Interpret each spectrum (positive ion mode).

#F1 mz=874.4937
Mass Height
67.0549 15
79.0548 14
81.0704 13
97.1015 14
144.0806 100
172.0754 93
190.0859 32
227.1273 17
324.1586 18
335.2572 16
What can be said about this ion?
Fragments with one fitting formula: 144.0806 C10H10N+, 97.1015 C7H13+, 81.0704 C6H9+, 79.0548 C6H7+, 67.0549 C5H7+. Formula: undetermined. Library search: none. CE 27.5.

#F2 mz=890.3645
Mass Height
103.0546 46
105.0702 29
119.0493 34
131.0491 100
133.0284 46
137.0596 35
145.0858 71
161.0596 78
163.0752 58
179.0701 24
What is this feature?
Fragments with one fitting formula: 105.0702 C8H9+, 103.0546 C8H7+. Formula: undetermined. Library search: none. CE 27.5.

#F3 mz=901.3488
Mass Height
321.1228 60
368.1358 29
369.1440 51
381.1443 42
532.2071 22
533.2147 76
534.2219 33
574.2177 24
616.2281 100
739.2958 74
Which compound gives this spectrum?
Mass differences fit C6H10O5 to 739.2958. Formula: undetermined. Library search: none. CE 27.5.

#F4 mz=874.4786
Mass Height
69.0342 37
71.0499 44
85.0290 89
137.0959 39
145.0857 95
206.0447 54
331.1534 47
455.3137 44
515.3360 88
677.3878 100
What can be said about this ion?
Ion formula probably C43H72NO17+. Estimated probability 0.61. CE 27.5.
Assigned peaks: 69.0342 = C4H5O+; 71.0499 = C4H7O+; 85.0290 = C4H5O2+; 137.0959 = C9H13O+; 145.0857 = C7H13O3+; 206.0447 = C10H8NO4+; 331.1534 = C19H23O5+; 515.3360 = C31H47O6+; 677.3878 = C37H57O11+

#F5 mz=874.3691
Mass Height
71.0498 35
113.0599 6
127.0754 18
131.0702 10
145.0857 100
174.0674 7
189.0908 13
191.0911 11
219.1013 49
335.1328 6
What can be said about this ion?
Fragments with one fitting formula: 127.0754 C7H11O2+, 113.0599 C6H9O2+, 71.0498 C4H7O+. Formula: undetermined. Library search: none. CE 27.5.

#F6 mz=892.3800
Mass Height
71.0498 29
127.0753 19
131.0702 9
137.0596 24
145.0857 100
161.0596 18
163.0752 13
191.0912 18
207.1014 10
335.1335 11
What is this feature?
Fragments with one fitting formula: 127.0753 C7H11O2+, 71.0498 C4H7O+. Formula: undetermined. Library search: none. CE 27.5.

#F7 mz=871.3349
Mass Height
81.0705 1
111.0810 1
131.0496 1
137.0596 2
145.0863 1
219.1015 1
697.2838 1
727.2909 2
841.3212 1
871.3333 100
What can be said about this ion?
Fragments with one fitting formula: 145.0863 C7H13O3+, 111.0810 C7H11O+, 81.0705 C6H9+. Formula: undetermined. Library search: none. CE 27.5.

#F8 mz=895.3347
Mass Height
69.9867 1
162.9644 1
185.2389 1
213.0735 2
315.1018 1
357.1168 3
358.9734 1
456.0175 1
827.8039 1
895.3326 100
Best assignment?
Ion formula probably C44H56NaO18+. Estimated probability 0.62. CE 27.5.
Assigned peaks: 213.0735 = C8H14NaO5+; 315.1018 = C21H15O3+; 358.9734 = C8H7O16+; 895.3326 = C44H56NaO18+ precursor

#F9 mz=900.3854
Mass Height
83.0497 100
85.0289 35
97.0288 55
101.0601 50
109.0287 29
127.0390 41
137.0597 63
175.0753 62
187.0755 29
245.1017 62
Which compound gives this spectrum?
Fragments with one fitting formula: 127.0390 C6H7O3+, 109.0287 C6H5O2+, 101.0601 C5H9O2+, 97.0288 C5H5O2+, 85.0289 C4H5O2+, 83.0497 C5H7O+. Formula: undetermined. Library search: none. CE 27.5.

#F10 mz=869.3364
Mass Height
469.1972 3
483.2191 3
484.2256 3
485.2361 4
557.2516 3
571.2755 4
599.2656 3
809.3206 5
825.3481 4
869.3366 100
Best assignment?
Mass differences fit CO2 to 825.3481. Formula: undetermined. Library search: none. CE 27.5.

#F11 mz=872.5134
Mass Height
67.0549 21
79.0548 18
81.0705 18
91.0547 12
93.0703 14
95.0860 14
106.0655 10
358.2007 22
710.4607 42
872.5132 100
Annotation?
Mass differences fit C6H10O5 to 710.4607. Fragments with one fitting formula: 106.0655 C7H8N+, 95.0860 C7H11+, 93.0703 C7H9+, 91.0547 C7H7+, 81.0705 C6H9+, 79.0548 C6H7+, 67.0549 C5H7+. Commonly read as 91.0547 (benzyl or tropylium), though other structures fit. Formula: undetermined. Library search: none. CE 27.5.

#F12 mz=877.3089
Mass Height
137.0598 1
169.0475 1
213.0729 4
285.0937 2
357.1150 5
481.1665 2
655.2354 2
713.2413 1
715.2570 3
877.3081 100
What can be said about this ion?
Mass differences fit C6H10O5 to 715.2570. Formula: undetermined. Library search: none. CE 27.5.

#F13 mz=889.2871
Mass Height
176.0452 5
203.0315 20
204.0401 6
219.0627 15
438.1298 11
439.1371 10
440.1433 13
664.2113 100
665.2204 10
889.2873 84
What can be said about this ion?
Ion C44H50NaO18+, likely [M+Na]+ of C44H50O18; structure open. Class: Furanoid lignans. Estimated probability 0.79. CE 27.5.
Assigned peaks: 203.0315 = C9H8NaO4+; 219.0627 = C10H12NaO4+; 439.1371 = C22H24NaO8+; 664.2113 = C33H37NaO13+•; 665.2204 = C33H38NaO13+; 889.2873 = C44H50NaO18+ precursor
Candidates for C44H50O18 [M+Na]+, with the chance of each: COc1cc(C(=O)C(CO)Oc2c(OC)cc(C3OCC4C(c5cc(OC)c(OC(CO)C(=O)c6cc(OC)c(O)c(OC)c6)c(OC)c5)OCC34)cc2OC)cc(OC)c1O (in silico), p=0.20; something else, p=0.80

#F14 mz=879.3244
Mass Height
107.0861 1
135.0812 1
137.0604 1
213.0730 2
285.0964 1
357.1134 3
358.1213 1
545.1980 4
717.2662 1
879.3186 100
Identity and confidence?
Fragments with one fitting formula: 137.0604 C8H9O2+, 135.0812 C9H11O+, 107.0861 C8H11+. Formula: undetermined. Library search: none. CE 27.5.

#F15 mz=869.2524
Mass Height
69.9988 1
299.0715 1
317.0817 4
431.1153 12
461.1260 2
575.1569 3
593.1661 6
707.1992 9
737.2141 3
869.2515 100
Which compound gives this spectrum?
Mass differences fit C5H8O4 to 737.2141, C6H10O5 to 707.1992. Formula: undetermined. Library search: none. CE 27.5.

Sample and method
Study organism: Clematis chinensis
Mass spectrometer: Q Exactive
Study: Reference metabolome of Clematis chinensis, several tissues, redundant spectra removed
